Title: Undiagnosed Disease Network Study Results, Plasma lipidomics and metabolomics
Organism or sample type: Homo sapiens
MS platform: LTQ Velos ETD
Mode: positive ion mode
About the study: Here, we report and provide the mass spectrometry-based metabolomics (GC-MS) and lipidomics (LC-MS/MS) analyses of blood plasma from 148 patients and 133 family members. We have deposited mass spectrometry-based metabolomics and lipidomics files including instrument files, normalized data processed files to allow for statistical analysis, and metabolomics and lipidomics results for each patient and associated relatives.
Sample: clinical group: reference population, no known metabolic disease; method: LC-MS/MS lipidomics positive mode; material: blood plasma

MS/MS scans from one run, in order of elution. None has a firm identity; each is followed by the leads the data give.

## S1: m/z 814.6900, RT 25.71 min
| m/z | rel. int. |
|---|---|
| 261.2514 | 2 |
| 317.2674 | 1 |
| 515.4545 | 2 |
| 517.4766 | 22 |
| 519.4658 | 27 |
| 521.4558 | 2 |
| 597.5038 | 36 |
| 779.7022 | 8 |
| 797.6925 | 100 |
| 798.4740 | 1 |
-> The ion is C51H92NO6+. A better scan would help confirm this.

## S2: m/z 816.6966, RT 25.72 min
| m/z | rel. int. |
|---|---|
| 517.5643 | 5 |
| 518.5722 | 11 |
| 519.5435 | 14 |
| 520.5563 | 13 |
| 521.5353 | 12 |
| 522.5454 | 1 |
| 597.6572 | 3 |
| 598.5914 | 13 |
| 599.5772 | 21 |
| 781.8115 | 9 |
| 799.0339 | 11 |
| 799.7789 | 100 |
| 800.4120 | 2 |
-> Tentative composition C51H92NO6+. What was isolated is the M+2 isotope of that ion.

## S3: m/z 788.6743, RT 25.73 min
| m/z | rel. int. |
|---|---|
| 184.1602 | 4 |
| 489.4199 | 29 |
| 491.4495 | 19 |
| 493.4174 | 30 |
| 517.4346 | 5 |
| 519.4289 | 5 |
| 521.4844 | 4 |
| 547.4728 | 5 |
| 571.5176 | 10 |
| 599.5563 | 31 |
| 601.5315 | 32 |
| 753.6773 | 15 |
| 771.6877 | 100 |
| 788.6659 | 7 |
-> Tentative composition C49H90NO6+.

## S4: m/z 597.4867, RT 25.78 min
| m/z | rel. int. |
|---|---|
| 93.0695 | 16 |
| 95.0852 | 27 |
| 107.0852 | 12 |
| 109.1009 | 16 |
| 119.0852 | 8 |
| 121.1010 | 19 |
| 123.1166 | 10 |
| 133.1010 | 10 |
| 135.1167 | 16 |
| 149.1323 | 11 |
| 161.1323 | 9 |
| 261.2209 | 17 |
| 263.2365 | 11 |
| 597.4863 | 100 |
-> C39H65O4+; most likely C39H66O5 as [M+H-H2O]+. No structure assigned. Estimated probability 0.88.
Peak formulas, by exact mass: 597.4863 = C39H65O4+ (precursor) | 263.2365 = C18H31O+ | 261.2209 = C18H29O+ | 161.1323 = C12H17+ | 149.1323 = C11H17+ | 135.1167 = C10H15+ | 133.1010 = C10H13+ | 123.1166 = C9H15+ | 121.1010 = C9H13+ | 119.0852 = C9H11+ | 109.1009 = C8H13+ | 107.0852 = C8H11+ | 95.0852 = C7H11+ | 93.0695 = C7H9+

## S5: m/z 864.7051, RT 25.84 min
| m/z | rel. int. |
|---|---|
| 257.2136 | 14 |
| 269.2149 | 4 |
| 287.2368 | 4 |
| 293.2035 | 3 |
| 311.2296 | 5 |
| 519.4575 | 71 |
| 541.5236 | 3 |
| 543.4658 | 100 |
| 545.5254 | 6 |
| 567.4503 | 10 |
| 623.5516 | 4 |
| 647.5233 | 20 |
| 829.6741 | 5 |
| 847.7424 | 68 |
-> Tentative composition C55H94NO6+.

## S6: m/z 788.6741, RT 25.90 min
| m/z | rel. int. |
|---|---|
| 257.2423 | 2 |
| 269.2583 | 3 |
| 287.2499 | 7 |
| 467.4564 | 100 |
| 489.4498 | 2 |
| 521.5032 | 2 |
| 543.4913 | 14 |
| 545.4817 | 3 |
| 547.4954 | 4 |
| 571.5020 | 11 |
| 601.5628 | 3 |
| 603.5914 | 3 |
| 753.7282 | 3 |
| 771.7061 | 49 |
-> The ion is C49H90NO6+. A better scan would help confirm this.

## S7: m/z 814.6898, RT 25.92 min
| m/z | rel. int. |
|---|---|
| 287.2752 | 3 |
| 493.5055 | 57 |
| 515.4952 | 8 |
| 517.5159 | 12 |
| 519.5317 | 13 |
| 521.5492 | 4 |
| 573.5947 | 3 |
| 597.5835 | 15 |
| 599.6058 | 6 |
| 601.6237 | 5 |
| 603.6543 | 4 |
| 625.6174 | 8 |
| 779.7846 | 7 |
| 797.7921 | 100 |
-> The ion is C51H92NO6+. A better scan would help confirm this. Some main peaks are unassigned, so the spectrum may be mixed.

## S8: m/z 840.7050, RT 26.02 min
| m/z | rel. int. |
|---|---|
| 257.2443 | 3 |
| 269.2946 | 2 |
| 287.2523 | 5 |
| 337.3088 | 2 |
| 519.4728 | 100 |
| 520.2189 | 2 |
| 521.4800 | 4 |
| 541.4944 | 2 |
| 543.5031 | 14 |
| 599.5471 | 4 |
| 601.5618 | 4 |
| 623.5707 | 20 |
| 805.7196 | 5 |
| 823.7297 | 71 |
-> Tentative composition C53H94NO6+. A better scan would help confirm this.

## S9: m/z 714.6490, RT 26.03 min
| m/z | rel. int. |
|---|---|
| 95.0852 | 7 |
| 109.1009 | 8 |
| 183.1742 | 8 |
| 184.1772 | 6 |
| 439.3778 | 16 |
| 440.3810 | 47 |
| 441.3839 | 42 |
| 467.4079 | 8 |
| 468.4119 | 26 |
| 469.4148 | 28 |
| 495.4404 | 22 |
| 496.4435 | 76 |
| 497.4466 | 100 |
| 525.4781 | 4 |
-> Tentative composition C43H86NO6+. What was isolated is the M+2 isotope of that ion.

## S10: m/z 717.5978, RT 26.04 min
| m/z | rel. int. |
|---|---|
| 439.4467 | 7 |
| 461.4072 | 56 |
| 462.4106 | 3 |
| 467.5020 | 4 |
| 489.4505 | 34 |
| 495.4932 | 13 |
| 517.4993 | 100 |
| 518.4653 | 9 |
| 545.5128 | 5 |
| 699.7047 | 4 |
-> The ion is C43H82NaO6+. A better scan would help confirm this.

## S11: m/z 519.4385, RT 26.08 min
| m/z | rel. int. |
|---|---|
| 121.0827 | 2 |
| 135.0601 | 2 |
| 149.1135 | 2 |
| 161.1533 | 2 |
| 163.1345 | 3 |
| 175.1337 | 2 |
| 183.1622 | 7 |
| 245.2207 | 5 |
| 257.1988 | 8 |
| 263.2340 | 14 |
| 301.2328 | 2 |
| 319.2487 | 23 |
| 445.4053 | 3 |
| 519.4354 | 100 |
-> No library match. No formula scored well. Small ions: 161.1533 C9H21O2+.

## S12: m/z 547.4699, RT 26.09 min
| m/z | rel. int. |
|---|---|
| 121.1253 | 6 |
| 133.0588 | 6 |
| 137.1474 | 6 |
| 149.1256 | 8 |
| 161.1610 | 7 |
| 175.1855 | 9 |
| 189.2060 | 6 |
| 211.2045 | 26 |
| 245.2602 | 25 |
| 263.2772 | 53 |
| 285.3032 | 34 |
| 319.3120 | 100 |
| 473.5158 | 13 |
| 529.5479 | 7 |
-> The ion is C35H63O4+. A better scan would help confirm this.

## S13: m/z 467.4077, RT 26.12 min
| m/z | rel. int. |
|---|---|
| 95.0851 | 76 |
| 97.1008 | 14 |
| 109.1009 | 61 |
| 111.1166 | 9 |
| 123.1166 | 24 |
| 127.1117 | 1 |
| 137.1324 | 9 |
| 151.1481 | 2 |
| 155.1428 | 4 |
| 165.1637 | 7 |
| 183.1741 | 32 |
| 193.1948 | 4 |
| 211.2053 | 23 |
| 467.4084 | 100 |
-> Tentative composition C29H55O4+. Likely class: Glycerolipids. Estimated probability 0.66.
Peak formulas, by exact mass: 467.4084 = C29H55O4+ (precursor) | 211.2053 = C14H27O+ | 193.1948 = C14H25+ | 183.1741 = C12H23O+ | 165.1637 = C12H21+ | 155.1428 = C10H19O+ | 137.1324 = C10H17+ | 123.1166 = C9H15+ | 111.1166 = C8H15+ | 109.1009 = C8H13+ | 97.1008 = C7H13+ | 95.0851 = C7H11+

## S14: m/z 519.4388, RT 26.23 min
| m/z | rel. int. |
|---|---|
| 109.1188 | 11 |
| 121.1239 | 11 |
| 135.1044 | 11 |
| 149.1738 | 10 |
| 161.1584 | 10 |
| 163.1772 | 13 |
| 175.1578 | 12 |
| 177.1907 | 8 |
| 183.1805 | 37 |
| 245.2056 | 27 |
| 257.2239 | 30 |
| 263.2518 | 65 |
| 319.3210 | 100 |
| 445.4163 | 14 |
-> Tentative composition C33H59O4+. A better scan would help confirm this.

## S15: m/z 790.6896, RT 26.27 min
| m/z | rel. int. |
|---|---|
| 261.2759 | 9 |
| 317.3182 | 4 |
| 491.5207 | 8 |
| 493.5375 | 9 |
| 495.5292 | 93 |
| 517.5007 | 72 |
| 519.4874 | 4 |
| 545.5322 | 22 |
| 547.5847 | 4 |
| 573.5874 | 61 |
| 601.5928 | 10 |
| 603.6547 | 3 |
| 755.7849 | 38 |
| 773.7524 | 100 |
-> Tentative composition C49H92NO6+. Some main peaks are unassigned, so the spectrum may be mixed.

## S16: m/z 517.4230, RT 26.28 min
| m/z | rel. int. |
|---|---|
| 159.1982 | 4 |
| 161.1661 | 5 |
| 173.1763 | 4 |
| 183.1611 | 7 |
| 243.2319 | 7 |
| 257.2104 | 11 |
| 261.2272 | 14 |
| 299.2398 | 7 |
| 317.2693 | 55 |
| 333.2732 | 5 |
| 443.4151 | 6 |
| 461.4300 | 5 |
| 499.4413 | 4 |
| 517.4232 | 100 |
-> C33H57O4+; most likely C33H58O5 as [M+H-H2O]+. No structure assigned. A better scan would help confirm this. Estimated probability 0.88.
Peak formulas, by exact mass: 517.4232 = C33H57O4+ (precursor) | 317.2693 = C18H37O4+ | 257.2104 = C15H29O3+ | 243.2319 = C15H31O2+

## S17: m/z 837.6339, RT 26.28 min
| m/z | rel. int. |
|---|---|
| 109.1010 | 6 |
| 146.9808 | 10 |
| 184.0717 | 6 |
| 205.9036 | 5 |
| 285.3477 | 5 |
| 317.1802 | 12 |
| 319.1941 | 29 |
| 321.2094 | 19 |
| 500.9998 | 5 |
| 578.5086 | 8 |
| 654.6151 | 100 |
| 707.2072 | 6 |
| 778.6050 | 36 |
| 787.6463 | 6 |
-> Tentative composition C51H90KO6+.
Peak formulas, by exact mass: 109.1010 = C8H13+

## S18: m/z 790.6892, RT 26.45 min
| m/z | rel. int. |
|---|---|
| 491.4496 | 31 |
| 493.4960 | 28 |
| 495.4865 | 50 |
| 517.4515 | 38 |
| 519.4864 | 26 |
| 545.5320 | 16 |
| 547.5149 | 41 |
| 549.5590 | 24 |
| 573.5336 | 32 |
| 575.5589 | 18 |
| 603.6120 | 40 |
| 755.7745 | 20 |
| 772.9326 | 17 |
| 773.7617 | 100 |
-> Tentative composition C49H92NO6+. A better scan would help confirm this.

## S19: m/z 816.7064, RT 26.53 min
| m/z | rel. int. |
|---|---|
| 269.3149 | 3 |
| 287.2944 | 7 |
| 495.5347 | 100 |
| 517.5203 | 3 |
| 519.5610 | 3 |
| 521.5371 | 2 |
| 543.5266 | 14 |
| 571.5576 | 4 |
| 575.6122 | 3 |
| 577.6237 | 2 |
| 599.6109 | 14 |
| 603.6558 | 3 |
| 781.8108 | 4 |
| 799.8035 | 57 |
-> The ion is C51H94NO6+. A better scan would help confirm this. Estimated probability 0.97.
Peak formulas, by exact mass: 599.6109 = C42H79O+ | 287.2944 = C18H39O2+

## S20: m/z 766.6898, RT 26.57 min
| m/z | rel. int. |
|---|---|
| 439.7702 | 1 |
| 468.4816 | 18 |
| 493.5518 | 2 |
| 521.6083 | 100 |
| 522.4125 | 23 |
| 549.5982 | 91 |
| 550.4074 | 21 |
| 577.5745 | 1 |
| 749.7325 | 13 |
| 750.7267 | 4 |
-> Tentative composition C47H92NO6+.

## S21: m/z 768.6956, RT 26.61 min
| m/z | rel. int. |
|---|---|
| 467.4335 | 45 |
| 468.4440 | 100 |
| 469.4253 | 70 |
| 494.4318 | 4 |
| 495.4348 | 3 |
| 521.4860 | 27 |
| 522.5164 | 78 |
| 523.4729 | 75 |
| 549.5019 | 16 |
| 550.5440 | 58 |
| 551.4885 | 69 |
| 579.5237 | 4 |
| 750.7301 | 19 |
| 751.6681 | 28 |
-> Tentative composition C47H92NO6+. What was isolated is the M+2 isotope of that ion.

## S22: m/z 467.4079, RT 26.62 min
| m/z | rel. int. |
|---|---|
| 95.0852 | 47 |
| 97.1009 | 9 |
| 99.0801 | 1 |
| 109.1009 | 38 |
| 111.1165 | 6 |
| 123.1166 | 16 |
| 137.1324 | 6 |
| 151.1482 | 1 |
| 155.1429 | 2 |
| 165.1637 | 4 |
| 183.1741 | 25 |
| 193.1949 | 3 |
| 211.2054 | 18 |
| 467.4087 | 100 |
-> Tentative composition C29H55O4+. Likely class: Glycerolipids. Estimated probability 0.66.
Peak formulas, by exact mass: 467.4087 = C29H55O4+ (precursor) | 211.2054 = C14H27O+ | 193.1949 = C14H25+ | 183.1741 = C12H23O+ | 165.1637 = C12H21+ | 155.1429 = C10H19O+ | 137.1324 = C10H17+ | 123.1166 = C9H15+ | 111.1165 = C8H15+ | 109.1009 = C8H13+ | 97.1009 = C7H13+ | 95.0852 = C7H11+

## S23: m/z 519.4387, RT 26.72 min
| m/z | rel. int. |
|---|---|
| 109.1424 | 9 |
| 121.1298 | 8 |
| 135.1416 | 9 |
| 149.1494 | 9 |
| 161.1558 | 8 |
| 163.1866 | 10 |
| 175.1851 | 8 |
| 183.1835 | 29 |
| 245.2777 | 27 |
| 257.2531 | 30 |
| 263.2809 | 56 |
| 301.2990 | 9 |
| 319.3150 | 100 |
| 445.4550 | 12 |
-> The ion is C33H59O4+. A better scan would help confirm this.

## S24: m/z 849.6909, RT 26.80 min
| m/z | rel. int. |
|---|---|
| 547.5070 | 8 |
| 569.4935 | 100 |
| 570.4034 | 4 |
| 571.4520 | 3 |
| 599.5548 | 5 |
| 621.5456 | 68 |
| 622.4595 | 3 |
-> Tentative composition C53H94NaO6+.
Peak formulas, by exact mass: 621.5456 = C39H73O5+ | 569.4935 = C38H65O3+

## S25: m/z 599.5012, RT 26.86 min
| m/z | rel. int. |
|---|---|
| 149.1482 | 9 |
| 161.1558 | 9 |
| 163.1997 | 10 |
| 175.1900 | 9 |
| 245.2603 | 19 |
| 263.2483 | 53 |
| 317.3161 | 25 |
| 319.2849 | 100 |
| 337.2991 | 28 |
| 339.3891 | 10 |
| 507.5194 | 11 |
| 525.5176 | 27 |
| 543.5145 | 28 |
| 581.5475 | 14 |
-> Tentative composition C39H67O4+.

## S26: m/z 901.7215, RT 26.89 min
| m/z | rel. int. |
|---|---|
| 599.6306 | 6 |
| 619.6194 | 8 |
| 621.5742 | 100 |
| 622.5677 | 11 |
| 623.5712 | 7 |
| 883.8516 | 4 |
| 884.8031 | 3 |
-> The ion is C57H98NaO6+. A better scan would help confirm this.

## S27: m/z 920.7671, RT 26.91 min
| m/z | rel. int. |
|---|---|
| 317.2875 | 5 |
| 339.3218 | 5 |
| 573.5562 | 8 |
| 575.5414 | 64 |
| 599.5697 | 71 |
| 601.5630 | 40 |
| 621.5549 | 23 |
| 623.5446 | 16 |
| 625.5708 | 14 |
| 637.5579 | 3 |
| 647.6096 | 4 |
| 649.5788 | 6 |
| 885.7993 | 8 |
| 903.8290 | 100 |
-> Tentative composition C59H102NO6+.

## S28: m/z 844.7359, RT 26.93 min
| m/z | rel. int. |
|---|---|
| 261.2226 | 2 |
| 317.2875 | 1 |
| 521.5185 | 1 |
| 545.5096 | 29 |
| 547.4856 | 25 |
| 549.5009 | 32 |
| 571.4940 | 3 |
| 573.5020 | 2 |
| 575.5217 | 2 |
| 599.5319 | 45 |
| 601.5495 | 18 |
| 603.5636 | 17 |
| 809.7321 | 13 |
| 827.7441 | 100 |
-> Tentative composition C53H98NO6+.

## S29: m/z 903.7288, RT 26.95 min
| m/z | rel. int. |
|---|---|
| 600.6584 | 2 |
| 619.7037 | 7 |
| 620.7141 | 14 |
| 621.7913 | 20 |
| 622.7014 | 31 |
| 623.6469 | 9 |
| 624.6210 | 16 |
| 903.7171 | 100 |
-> Tentative composition C57H98NaO6+. What was isolated is the M+2 isotope of that ion.
